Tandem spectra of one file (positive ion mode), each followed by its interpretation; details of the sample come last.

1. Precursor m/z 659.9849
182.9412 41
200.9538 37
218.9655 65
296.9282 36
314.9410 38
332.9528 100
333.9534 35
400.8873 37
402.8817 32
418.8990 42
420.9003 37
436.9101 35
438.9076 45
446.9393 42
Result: Likely inorganic or metal-containing ion. Elutes at 13 s.

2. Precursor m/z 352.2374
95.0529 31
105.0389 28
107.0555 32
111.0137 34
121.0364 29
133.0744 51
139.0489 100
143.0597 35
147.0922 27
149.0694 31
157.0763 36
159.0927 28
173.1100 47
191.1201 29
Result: Not annotated. Elutes at 29 s.

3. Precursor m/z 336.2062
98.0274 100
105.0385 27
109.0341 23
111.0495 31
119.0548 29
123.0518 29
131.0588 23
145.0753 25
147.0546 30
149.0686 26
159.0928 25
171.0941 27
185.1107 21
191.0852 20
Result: Unassigned. Elutes at 22 s.

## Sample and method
Organism or sample type: Sarcophyton glaucum
Acquired on: maXis
Strain: S. glaucum clade D
Latitude and longitude as deposited: 7.27 N, 134.53 E
Material: soft coral crude extract
Extract: dichloromethane-methanol (1:1)
Method: C18 reverse phase, ESI positive, maXis
Setting: Short Drop-Off
Project: Sarcophyton coral samples from Palau
Keywords: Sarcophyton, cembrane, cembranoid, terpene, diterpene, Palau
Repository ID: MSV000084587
